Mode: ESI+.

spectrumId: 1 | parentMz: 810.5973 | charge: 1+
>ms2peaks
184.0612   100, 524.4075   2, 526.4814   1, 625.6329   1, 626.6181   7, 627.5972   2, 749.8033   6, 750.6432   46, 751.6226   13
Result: Best ion formula, uncertain: C46H85NO8P+. Elutes at 20.8 min.

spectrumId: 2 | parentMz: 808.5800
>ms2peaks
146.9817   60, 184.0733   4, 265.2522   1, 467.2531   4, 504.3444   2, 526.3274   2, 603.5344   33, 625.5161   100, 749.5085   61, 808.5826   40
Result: Best ion formula, uncertain: C44H84NNaO8P+. Likely class: Glycerophospholipids. Confidence 0.64. Elutes at 21.0 min.

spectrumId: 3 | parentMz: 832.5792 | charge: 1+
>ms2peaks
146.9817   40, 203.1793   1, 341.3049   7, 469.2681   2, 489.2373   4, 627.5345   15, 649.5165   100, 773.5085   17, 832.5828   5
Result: Main product ions: 773.5085 C43H75NaO8P+, 627.5345 C41H71O4+, 341.3049 C21H41O3+, 146.9817 C2H5NaO4P+. Tentatively the lipid PC 38:4 (C46H84NO8P, [M+Na]+). Confidence 0.50. Elutes at 21.0 min.

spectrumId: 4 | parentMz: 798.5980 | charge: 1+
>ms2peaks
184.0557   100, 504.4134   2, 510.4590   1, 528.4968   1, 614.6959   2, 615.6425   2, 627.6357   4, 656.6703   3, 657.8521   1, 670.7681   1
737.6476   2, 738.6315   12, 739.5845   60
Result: Best ion formula, uncertain: C45H85NO8P+. This scan alone may not settle the call. Some main peaks are unassigned, so the spectrum may be mixed. Elutes at 21.0 min.

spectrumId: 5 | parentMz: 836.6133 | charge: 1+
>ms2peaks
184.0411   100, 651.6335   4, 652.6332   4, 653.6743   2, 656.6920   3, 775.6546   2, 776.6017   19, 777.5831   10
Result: Best ion formula, uncertain: C48H87NO8P+. Elutes at 21.0 min.

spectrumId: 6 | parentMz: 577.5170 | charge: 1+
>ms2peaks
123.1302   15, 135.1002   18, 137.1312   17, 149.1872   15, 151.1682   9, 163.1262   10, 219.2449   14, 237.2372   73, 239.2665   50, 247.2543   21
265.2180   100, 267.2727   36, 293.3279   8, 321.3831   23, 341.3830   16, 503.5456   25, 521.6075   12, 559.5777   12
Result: Best ion formula, uncertain: C37H69O4+. This scan alone may not settle the call. Elutes at 21.1 min.

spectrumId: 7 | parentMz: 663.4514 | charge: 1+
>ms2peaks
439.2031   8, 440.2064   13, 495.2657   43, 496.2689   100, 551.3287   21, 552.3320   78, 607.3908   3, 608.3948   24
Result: Main product ions: 551.3287 C34H48O4P+, 495.2657 C30H40O4P+, 439.2031 C26H32O4P+. [M+H]+ of C42H63O4P, probably Tris(2,4-di-tert-butylphenyl)phosphate, CC(C)(C)c1ccc(OP(=O)(Oc2ccc(C(C)(C)C)cc2C(C)(C)C)Oc2ccc(C(C)(C)C)cc2C(C)(C)C)c(C(C)(C)C)c1. Elutes at 21.3 min.

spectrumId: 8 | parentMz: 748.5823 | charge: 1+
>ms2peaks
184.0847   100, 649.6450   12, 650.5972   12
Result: Best ion formula, uncertain: C41H83NO8P+. This scan alone may not settle the call. Confidence 0.81. Elutes at 21.4 min.

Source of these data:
Source: Homo sapiens
Instrument: LTQ Orbitrap Velos
This injection: material: hepatocarcinoma cell line cells; treatment: Ebola virus infection; time: 48 h; method: lipidomics LC-MS/MS positive mode, LTQ Orbitrap Velos; extract: chloroform/methanol lipid phase (MPLEx)
Data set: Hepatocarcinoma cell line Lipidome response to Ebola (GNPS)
Tags: omics, lipidomics, Ebola
Repository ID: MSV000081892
